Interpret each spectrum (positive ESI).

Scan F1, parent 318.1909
74.0967 = 0.25, 95.0493 = 0.47 <C6H7O+>, 97.0646 = 0.17 <C6H9O+>, 99.0441 = 0.59 <C5H7O2+>, 101.0599 = 0.19 <C5H9O2+>, 109.0649 = 0.24 <C7H9O+>, 111.0806 = 0.30 <C7H11O+>, 139.0753 = 0.20 <C8H11O2+ loss of C7H17NO4>,
153.0912 = 0.33 <C9H13O2+ loss of C6H15NO4>, 155.1068 = 0.24 <C9H15O2+ loss of C6H13NO4>, 183.1021 = 0.23 <C10H15O3+ loss of C5H13NO3>, 205.1227 = 0.34 <C13H17O2+ loss of C2H11NO4>, 217.0750 = 1.00, 219.1382 = 0.19 <C14H19O2+ loss of CH9NO4>, 223.1333 = 0.34 <C13H19O3+ loss of C2H9NO3>, 235.0856 = 0.38,
237.1489 = 0.49 <C14H21O3+ loss of CH7NO3>, 247.1332 = 0.30 <C15H19O3+ loss of H9NO3>, 255.1593 = 0.24 <C14H23O4+ loss of CH5NO2>, 265.1436 = 0.67 <C15H21O4+ loss of 2 H2O + NH3>, 273.1011 = 0.38, 283.1534 = 0.84 <C15H23O5+ loss of H2O + NH3>
Interpretation: Ion formula C15H28NO6+; adduct and structure open. Observed at 2.0 min.

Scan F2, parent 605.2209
87.0441 = 0.03 <C4H7O2+>, 89.0598 = 0.05 <C4H9O2+>, 129.0544 = 0.01 <C6H9O3+>, 133.0864 = 0.03 <C6H13O3+>, 140.0690 = 0.01, 177.1135 = 0.01, 181.0507 = 0.01 <C9H9O4+>, 215.0594 = 0.02,
219.0609 = 0.07, 249.1116 = 0.01 <C14H17O4+>, 251.1176 = 0.01, 252.1213 = 0.01, 257.0694 = 0.01, 275.0806 = 0.08, 351.0829 = 0.01, 384.8185 = 0.01,
397.1269 = 0.04 <C20H22NaO7+>, 429.0998 = 0.01 <C16H22NaO12+ loss of C12H16O>, 431.0969 = 0.21 <C19H20NaO10+ loss of C9H18O3>, 431.1608 = 0.04, 432.1011 = 0.03, 605.2213 = 1.00 <C28H38NaO13+ precursor>
Interpretation: Likely Lyoniresinol 9'-glucoside, COc1cc(C2c3c(cc(OC)c(O)c3OC)CC(CO)C2COC2OC(CO)C(O)C(O)C2O)cc(OC)c1O or a close isomer (C28H38O13, [M+Na]+). Observed at 2.0 min.
Ranked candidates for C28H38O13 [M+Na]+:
  Lyoniresinol 9'-glucoside, COc1cc(C2c3c(cc(OC)c(O)c3OC)CC(CO)C2COC2OC(CO)C(O)C(O)C2O)cc(OC)c1O: 0.48
  Lyoniresinol 9-glucoside, COc1cc(C2c3c(cc(OC)c(O)c3OC)CC(COC3OC(CO)C(O)C(O)C3O)C2CO)cc(OC)c1O: 0.04
  something else: 0.48

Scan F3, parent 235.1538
55.0548 = 0.30 <C4H7+ loss of C7H16O5>, 67.0546 = 0.09 <C5H7+ loss of C6H16O5>, 69.0703 = 0.10 <C5H9+ loss of C6H14O5>, 79.0545 = 0.19 <C6H7+ loss of C5H16O5>, 81.0701 = 0.10 <C6H9+ loss of C5H14O5>, 83.0857 = 0.41 <C6H11+ loss of C5H12O5>, 97.1013 = 0.84 <C7H13+ loss of C4H10O5>, 98.1046 = 0.07,
107.0856 = 0.30 <C8H11+ loss of C3H12O5>, 111.0805 = 0.08 <C7H11O+ loss of C4H12O4>, 125.0962 = 1.00 <C8H13O+ loss of C3H10O4>, 126.0995 = 0.08, 137.0961 = 0.08 <C9H13O+ loss of C2H10O4>, 143.1068 = 0.31 <C8H15O2+ loss of C3H8O3>, 175.0972 = 0.09 <C8H15O4+ loss of C3H8O>, 194.0700 = 0.10,
201.1122 = 0.12 <C10H17O4+ loss of CH6O>, 203.0753 = 0.07, 213.0437 = 0.09, 217.1437 = 0.52 <C11H21O4+ loss of H2O>, 218.1470 = 0.07, 231.0542 = 0.28
Interpretation: Tentatively the lipid MG 8:0;O (C11H22O5, [M+H]+). Observed at 2.0 min.

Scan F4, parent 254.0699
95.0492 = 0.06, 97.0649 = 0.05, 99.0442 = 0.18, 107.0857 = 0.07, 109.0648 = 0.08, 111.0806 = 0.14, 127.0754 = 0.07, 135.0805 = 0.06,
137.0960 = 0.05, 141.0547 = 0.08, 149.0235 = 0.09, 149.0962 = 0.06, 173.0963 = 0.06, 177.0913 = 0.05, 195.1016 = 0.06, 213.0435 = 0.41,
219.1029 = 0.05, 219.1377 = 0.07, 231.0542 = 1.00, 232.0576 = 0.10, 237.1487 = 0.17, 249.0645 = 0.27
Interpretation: Reads as metal adduct ion. Observed at 2.0 min.

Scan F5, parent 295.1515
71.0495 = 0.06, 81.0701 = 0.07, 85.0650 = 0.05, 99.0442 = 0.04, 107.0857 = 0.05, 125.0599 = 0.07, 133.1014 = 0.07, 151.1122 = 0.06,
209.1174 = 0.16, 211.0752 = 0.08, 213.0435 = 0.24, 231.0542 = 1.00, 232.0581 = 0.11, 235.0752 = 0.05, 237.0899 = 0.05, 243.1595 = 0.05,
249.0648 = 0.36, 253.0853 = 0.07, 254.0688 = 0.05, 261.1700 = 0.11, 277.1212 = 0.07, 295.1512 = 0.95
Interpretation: Ion formula probably C14H24NaO5+. This scan alone may not settle the call. Much of the strong signal is not assigned to this ion. Observed at 2.0 min.

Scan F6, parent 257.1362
81.0701 = 0.27 <C6H9+ loss of C5H13NaO5>, 89.0599 = 0.18 <C4H9O2+ loss of C7H13NaO3>, 95.0491 = 0.16 <C6H7O+ loss of C5H15NaO4>, 95.0856 = 0.24 <C7H11+ loss of C4H11NaO5>, 99.0442 = 0.28 <C5H7O2+ loss of C6H15NaO3>, 101.0599 = 1.00 <C5H9O2+ loss of C6H13NaO3>, 109.0648 = 0.24 <C7H9O+ loss of C4H13NaO4>, 111.0806 = 0.22 <C7H11O+ loss of C4H11NaO4>,
123.0805 = 0.16 <C8H11O+ loss of C3H11NaO4>, 141.0914 = 0.17 <C8H13O2+ loss of C3H9NaO3>, 165.0912 = 0.21 <C10H13O2+ loss of CH9NaO3>, 177.0914 = 0.17, 179.1068 = 0.17 <C11H15O2+ loss of H7NaO3>, 205.0876 = 0.15, 215.0376 = 0.37, 217.0752 = 0.32,
221.1178 = 0.20, 223.0973 = 0.54, 223.1321 = 0.20, 233.0485 = 0.24, 235.0844 = 0.16, 257.1363 = 0.87 <C11H22NaO5+ precursor>
Interpretation: Tentatively the lipid MG 8:0;O (C11H22O5, [M+Na]+). Another ion of the same compound would help confirm this. Observed at 2.0 min.

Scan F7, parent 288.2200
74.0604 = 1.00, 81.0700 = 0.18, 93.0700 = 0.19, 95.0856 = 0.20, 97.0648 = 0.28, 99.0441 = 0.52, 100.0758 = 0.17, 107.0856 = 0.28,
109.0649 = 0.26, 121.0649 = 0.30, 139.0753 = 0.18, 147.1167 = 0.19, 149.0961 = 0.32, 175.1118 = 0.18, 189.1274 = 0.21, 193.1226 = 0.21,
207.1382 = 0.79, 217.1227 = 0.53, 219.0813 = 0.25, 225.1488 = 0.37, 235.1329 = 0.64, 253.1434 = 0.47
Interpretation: Small ions: 95.0856 C7H11+, 81.0700 C6H9+, 74.0604 C3H8NO+. Observed at 2.0 min.

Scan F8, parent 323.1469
59.0497 = 0.02 <C3H7O+>, 89.0597 = 0.02 <C4H9O2+>, 93.0702 = 0.02 <C7H9+>, 97.0649 = 0.02 <C6H9O+>, 99.0440 = 0.03 <C5H7O2+>, 107.0858 = 0.02 <C8H11+>, 109.0650 = 0.02 <C7H9O+>, 111.0805 = 0.02 <C7H11O+>,
117.0549 = 0.02 <C5H9O3+>, 123.0807 = 0.02 <C8H11O+>, 124.9524 = 0.04, 125.0962 = 0.02 <C8H13O+ loss of C7H11NaO5>, 127.0754 = 0.02 <C7H11O2+ loss of C8H13NaO4>, 165.0912 = 0.02 <C10H13O2+ loss of C5H11NaO4>, 167.1066 = 0.02 <C10H15O2+ loss of C5H9NaO4>, 181.1228 = 0.02 <C11H17O2+ loss of C4H7NaO4>,
182.9579 = 0.02, 200.9684 = 0.02, 269.1385 = 0.02 <C14H21O5+ loss of CH3NaO>, 283.0464 = 0.02, 305.1360 = 0.06 <C15H22NaO5+ loss of H2O>, 323.1470 = 1.00 <C15H24NaO6+ precursor>
Interpretation: Ion formula probably C15H24NaO6+. Observed at 2.1 min.

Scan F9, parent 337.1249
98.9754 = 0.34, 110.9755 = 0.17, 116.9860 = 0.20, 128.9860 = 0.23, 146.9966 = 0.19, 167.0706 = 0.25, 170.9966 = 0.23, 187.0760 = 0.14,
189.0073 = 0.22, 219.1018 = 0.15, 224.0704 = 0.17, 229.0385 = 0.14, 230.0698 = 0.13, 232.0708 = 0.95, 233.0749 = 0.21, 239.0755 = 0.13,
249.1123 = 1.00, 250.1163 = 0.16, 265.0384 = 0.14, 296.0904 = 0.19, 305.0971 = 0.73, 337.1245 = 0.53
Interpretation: Likely calcium adduct ion: CaC9H26N2O7Na+. Observed at 2.1 min.

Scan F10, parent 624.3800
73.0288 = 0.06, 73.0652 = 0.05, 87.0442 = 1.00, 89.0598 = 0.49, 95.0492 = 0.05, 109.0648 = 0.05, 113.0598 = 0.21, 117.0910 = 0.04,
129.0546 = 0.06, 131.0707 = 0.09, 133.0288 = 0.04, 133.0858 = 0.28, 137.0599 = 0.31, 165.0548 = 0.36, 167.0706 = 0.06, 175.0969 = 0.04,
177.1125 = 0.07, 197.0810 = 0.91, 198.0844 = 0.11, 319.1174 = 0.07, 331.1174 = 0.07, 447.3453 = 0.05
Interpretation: Small ions: 131.0707 C6H11O3+, 89.0598 C4H9O2+, 87.0442 C4H7O2+, 73.0652 C4H9O+, 73.0288 C3H5O2+. Observed at 2.1 min.

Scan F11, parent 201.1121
93.0701 = 0.05 <C7H9+ loss of C3H8O4>, 95.0856 = 0.08 <C7H11+ loss of C3H6O4>, 107.0856 = 0.23 <C8H11+ loss of C2H6O4>, 109.0649 = 0.06 <C7H9O+ loss of C3H8O3>, 109.1014 = 0.04 <C8H13+ loss of C2H4O4>, 119.0856 = 0.31 <C9H11+ loss of CH6O4>, 121.1013 = 0.12 <C9H13+ loss of CH4O4>, 128.9508 = 0.14,
135.9455 = 0.04, 137.0962 = 0.37 <C9H13O+ loss of CH2O2 + H2O>, 139.1118 = 0.04 <C9H15O+ loss of CH2O3>, 143.1068 = 0.57 <C8H15O2+ loss of C2H2O2>, 146.9615 = 0.09, 147.0805 = 0.07 <C10H11O+ loss of 3 H2O>, 149.0963 = 0.29, 155.1068 = 0.06 <C9H15O2+ loss of CH2O2>,
158.9613 = 0.06, 165.0912 = 0.09 <C10H13O2+ loss of 2 H2O>, 167.1068 = 1.00, 183.1022 = 0.04 <C10H15O3+ loss of H2O>, 185.1173 = 0.14, 201.1117 = 0.07 <C10H17O4+ precursor>
Interpretation: Ion formula C10H17O4+; adduct and structure open. Possibly formed in the source. Observed at 2.1 min.

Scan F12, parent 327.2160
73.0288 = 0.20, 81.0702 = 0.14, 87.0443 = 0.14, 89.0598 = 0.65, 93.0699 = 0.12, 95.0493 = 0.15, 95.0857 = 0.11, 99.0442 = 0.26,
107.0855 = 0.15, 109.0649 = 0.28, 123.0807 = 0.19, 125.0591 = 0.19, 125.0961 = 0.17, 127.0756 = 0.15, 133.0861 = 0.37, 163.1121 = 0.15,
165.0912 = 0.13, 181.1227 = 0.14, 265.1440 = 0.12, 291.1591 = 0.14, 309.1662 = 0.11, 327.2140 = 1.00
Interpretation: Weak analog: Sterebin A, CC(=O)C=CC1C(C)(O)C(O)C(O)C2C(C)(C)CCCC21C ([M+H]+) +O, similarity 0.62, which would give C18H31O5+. Tentative formulas, best first: C18H31O5+ 0.50. Assuming C18H31O5+: assigned ions: 265.1440 C15H21O4+, 181.1227 C11H17O2+, 165.0912 C10H13O2+, 163.1121 C11H15O+, 127.0756 C7H11O2+, 125.0961 C8H13O+, 125.0591 C7H9O2+, 123.0807 C8H11O+, 109.0649 C7H9O+, 107.0855 C8H11+, 99.0442 C5H7O2+, 95.0857 C7H11+, 95.0493 C6H7O+, 93.0699 C7H9+, 87.0443 C4H7O2+, 81.0702 C6H9+, 73.0288 C3H5O2+. Observed at 2.1 min.

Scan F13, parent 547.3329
73.0652 = 0.02, 87.0442 = 0.11 <C4H7O2+>, 89.0599 = 1.00 <C4H9O2+>, 90.0631 = 0.04, 99.0442 = 0.06 <C5H7O2+>, 103.0391 = 0.02, 107.0704 = 0.03, 117.0912 = 0.01,
131.0702 = 0.03, 133.0860 = 0.55 <C6H13O3+>, 134.0891 = 0.03, 175.0970 = 0.02, 177.1124 = 0.12 <C8H17O4+>, 181.0497 = 0.01, 205.0468 = 0.02, 447.3472 = 0.03
Interpretation: [M+H]+ of C24H50O13, probably dodecaethylene glycol, OCCOCCOCCOCCOCCOCCOCCOCCOCCOCCOCCOCCO. Class: Organooxygen compounds. Observed at 2.1 min.
Ranked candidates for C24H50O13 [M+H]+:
  dodecaethylene glycol, OCCOCCOCCOCCOCCOCCOCCOCCOCCOCCOCCOCCO: 0.84
  something else: 0.16

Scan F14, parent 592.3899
87.0442 = 0.15 <C4H7O2+>, 89.0598 = 1.00 <C4H9O2+>, 90.0632 = 0.05, 103.0391 = 0.05 <C4H7O3+>, 103.0751 = 0.01, 123.0438 = 0.01, 131.0703 = 0.06 <C6H11O3+>, 133.0860 = 0.70 <C6H13O3+>,
134.0893 = 0.03, 137.0596 = 0.03, 139.0389 = 0.02, 165.0547 = 0.03, 167.0709 = 0.03, 175.0967 = 0.03, 177.1121 = 0.18 <C8H17O4+>, 197.0807 = 0.08 <C10H13O4+>,
221.1382 = 0.01, 307.1521 = 0.03, 323.1462 = 0.03, 447.3464 = 0.03, 547.3315 = 0.03, 592.3893 = 0.03 <C26H58NO13+ precursor>
Interpretation: C26H58NO13+; most likely C26H54O13 as [M+NH4]+. No structure assigned. Observed at 2.1 min.
Ranked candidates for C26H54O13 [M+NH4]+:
  CCOCCOCCOCCOCCOCCOCCOCCOCCOCCOCCOCCOCCO: 0.43
  OCCOCCOCCOCCOCCOCCCCOCCOCCOCCOCCOCCOCCO: 0.05
  something else: 0.52

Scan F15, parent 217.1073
55.0547 = 0.08 <C4H7+ loss of C6H10O5>, 83.0493 = 0.16 <C5H7O+ loss of C5H10O4>, 83.0857 = 0.02, 85.0649 = 0.03, 89.0234 = 0.03, 89.0598 = 0.15 <C4H9O2+ loss of C6H8O3>, 101.0598 = 0.15 <C5H9O2+ loss of C5H8O3>, 111.0441 = 0.66 <C6H7O2+ loss of C4H10O3>,
112.0474 = 0.05, 127.0755 = 0.04 <C7H11O2+ loss of C3H6O3>, 129.0547 = 0.22 <C6H9O3+ loss of C4H8O2>, 147.0653 = 0.02, 153.0907 = 0.02, 155.0704 = 0.99 <C8H11O3+ loss of C2H6O2>, 156.0737 = 0.09, 173.0810 = 1.00 <C8H13O4+ loss of C2H4O>,
174.0844 = 0.09, 181.1224 = 0.02, 183.1019 = 0.03, 199.0964 = 0.15 <C10H15O4+ loss of H2O>, 200.1000 = 0.02, 217.1072 = 0.80 <C10H17O5+ precursor>
Interpretation: [M+H]+ of C10H16O5; best candidate, uncertain: Lactone G (AA-DEG), O=C1CCCCC(=O)OCCOCCO1. Observed at 2.1 min.
Ranked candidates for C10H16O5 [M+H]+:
  Lactone G (AA-DEG), O=C1CCCCC(=O)OCCOCCO1: 0.62
  something else: 0.38

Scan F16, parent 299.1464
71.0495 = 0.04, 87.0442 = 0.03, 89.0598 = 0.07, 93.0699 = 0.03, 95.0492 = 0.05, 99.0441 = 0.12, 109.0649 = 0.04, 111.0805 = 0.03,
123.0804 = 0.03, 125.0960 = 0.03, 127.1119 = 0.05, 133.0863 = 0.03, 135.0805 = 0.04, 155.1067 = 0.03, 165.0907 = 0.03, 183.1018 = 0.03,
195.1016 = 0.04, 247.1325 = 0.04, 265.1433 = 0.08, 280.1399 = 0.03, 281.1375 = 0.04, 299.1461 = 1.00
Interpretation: Small ions: 133.0863 C6H13O3+, 93.0699 C7H9+, 89.0598 C4H9O2+, 87.0442 C4H7O2+, 71.0495 C4H7O+. Observed at 2.1 min.

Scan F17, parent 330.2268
95.0857 = 0.26 <C7H11+>, 99.0442 = 0.57 <C5H7O2+>, 109.0650 = 0.25 <C7H9O+>, 123.0806 = 0.21 <C8H11O+>, 125.0599 = 0.25 <C7H9O2+>, 127.0755 = 0.85 <C7H11O2+>, 127.1118 = 0.21 <C8H15O+>, 151.0393 = 0.29 <C8H7O3+ loss of C9H25NO2>,
151.0757 = 0.29 <C9H11O2+ loss of C8H21NO3>, 155.1068 = 0.44 <C9H15O2+ loss of C8H17NO3>, 156.0116 = 1.00, 167.1070 = 0.26 <C10H15O2+ loss of C7H17NO3>, 175.1201 = 0.23, 189.1274 = 0.21, 209.1175 = 0.92, 231.1382 = 0.29 <C15H19O2+ loss of C2H13NO3>,
249.1491 = 0.29 <C15H21O3+ loss of C2H11NO2>, 267.1590 = 0.42 <C15H23O4+ loss of C2H9NO>, 277.1437 = 0.25, 285.0208 = 0.47, 295.1539 = 0.27, 330.2246 = 0.29 <C17H32NO5+ precursor>
Interpretation: Ion formula probably C17H32NO5+. This scan alone may not settle the call. Observed at 2.1 min.

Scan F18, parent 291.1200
97.0650 = 0.02 <C6H9O+ loss of C8H11NaO4>, 99.0442 = 0.03 <C5H7O2+ loss of C9H13NaO3>, 109.0650 = 0.02 <C7H9O+ loss of C7H11NaO4>, 111.0805 = 0.02 <C7H11O+ loss of C7H9NaO4>, 123.0803 = 0.02 <C8H11O+ loss of C6H9NaO4>, 125.0963 = 0.04 <C8H13O+ loss of C6H7NaO4>, 133.1015 = 0.02 <C10H13+ loss of C4H7NaO5>, 137.0961 = 0.02 <C9H13O+ loss of C5H7NaO4>,
141.0910 = 0.02 <C8H13O2+ loss of C6H7NaO3>, 151.1117 = 0.02 <C10H15O+ loss of C4H5NaO4>, 153.0912 = 0.13 <C9H13O2+ loss of C5H7NaO3>, 165.0886 = 0.02 <C8H14NaO2+ loss of C6H6O3>, 181.0498 = 0.03 <C9H9O4+ loss of C5H11NaO>, 209.1539 = 0.07, 210.1565 = 0.02, 221.1181 = 0.02 <C13H17O3+ loss of CH3NaO2>,
227.1644 = 0.04, 239.1279 = 0.04 <C13H19O4+ loss of CHNaO>, 239.1643 = 0.09, 257.1393 = 0.02, 257.1735 = 0.02, 291.1201 = 1.00 <C14H20NaO5+ precursor>
Interpretation: C14H20NaO5+; most likely C14H20O5 as [M+Na]+. No structure assigned. Observed at 2.1 min.

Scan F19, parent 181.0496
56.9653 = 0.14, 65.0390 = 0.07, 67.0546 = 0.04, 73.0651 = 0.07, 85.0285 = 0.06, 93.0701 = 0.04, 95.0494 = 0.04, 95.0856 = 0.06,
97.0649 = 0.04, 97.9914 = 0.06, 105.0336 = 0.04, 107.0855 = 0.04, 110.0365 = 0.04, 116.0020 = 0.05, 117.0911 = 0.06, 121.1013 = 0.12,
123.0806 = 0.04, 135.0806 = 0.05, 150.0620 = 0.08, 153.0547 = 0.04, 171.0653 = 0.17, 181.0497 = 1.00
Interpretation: Ion formula C9H9O4+; adduct and structure open. This scan alone may not settle the call. Observed at 2.1 min.

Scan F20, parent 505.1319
73.0288 = 0.14 <C3H5O2+>, 87.0442 = 0.02 <C4H7O2+>, 89.0599 = 0.15 <C4H9O2+>, 90.0628 = 0.01, 95.0490 = 0.01, 97.0652 = 0.01 <C6H9O+>, 133.0860 = 0.08 <C6H13O3+>, 141.0909 = 0.01 <C8H13O2+>,
155.0699 = 0.01 <C8H11O3+>, 162.0288 = 0.10 <C7H7NaO3+•>, 177.1127 = 0.02 <C8H17O4+>, 181.0496 = 0.11 <C9H9O4+>, 182.0536 = 0.01, 185.0805 = 0.01 <C9H13O4+>, 210.1574 = 0.01, 219.0634 = 0.01,
220.0350 = 0.03 <C9H9NaO5+•>, 234.0867 = 0.01, 263.0877 = 0.02 <C12H16NaO5+>, 279.0869 = 0.01 <C14H15O6+>, 365.0828 = 0.03 <C15H18NaO9+ loss of C7H8O3>, 505.1321 = 1.00 <C22H26NaO12+ precursor>
Interpretation: Tentatively 4-Hydroxy-2-methoxyphenol 1-O-(6-O-syringoyl)glucoside, COc1cc(O)ccc1OC1OC(COC(=O)c2cc(OC)c(O)c(OC)c2)C(O)C(O)C1O or a related isomer (C22H26O12, [M+Na]+). Class: Tannins. Observed at 2.1 min.
Ranked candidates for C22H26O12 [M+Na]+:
  4-Hydroxy-2-methoxyphenol 1-O-(6-O-syringoyl)glucoside, COc1cc(O)ccc1OC1OC(COC(=O)c2cc(OC)c(O)c(OC)c2)C(O)C(O)C1O: 0.18
  COc1cc(OC2OC(COC(=O)c3cc(OC)c(O)c(OC)c3)C(O)C(O)C2O)ccc1O: 0.12
  something else: 0.70

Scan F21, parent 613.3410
87.0444 = 0.01 <C4H7O2+>, 89.0597 = 0.02 <C4H9O2+>, 97.0285 = 0.01 <C5H5O2+>, 98.0822 = 0.01, 126.1279 = 0.01, 151.0392 = 0.02 <C8H7O3+>, 156.0117 = 0.04, 167.0705 = 0.04 <C9H11O3+>,
181.0498 = 0.12 <C9H9O4+>, 216.7652 = 0.01, 217.0840 = 0.02, 233.0814 = 0.01 <C13H13O4+>, 249.1117 = 0.01 <C14H17O4+>, 263.0938 = 0.01, 267.1566 = 0.01, 272.0579 = 0.01,
285.0211 = 0.02, 307.1492 = 0.01, 353.1935 = 0.05, 373.4104 = 0.01, 523.1785 = 0.01, 613.3418 = 1.00 <C26H54NaO14+ precursor>
Interpretation: [M+Na]+ of C26H54O14, probably HO-PEG13-OH, OCCOCCOCCOCCOCCOCCOCCOCCOCCOCCOCCOCCOCCO. Another ion of the same compound would help confirm this. Observed at 2.1 min.

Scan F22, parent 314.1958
69.0338 = 0.03, 71.0496 = 0.04 <C4H7O+>, 89.0598 = 0.04, 95.0493 = 0.04, 95.0856 = 0.03, 99.0443 = 0.04, 105.0336 = 0.14 <C7H5O+>, 109.0649 = 0.05 <C7H9O+>,
111.0807 = 0.03, 123.0806 = 0.04, 125.0598 = 0.07 <C7H9O2+ loss of C9H19NO3>, 127.1118 = 0.05 <C8H15O+ loss of C8H13NO4>, 133.0649 = 0.08 <C9H9O+ loss of C7H19NO4>, 141.0911 = 0.04, 149.0600 = 1.00 <C9H9O2+ loss of C7H19NO3>, 151.0393 = 0.14 <C8H7O3+ loss of C8H21NO2>,
155.1071 = 0.04 <C9H15O2+ loss of C7H13NO3>, 184.0065 = 0.07, 191.1067 = 0.05, 209.1176 = 0.17 <C12H17O3+ loss of C4H11NO2>, 211.0759 = 0.03, 245.0473 = 0.09
Interpretation: Ion formula probably C16H28NO5+. Observed at 2.1 min.
Ranked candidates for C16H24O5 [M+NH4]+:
  2-[2-(2-propan-2-yloxyethoxy)ethoxy]ethyl benzoate, CC(C)OCCOCCOCCOC(=O)c1ccccc1: 0.08
  2-[2-(2-propoxyethoxy)ethoxy]ethyl benzoate, CCCOCCOCCOCCOC(=O)c1ccccc1 (in silico): 0.03
  something else: 0.89

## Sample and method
Organism or sample type: Homo sapiens
Acquired on: Q Exactive
Extract: ethanol-water (9:1)
Time: day 6
Method: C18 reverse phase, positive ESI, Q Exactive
Material: oral cavity swab
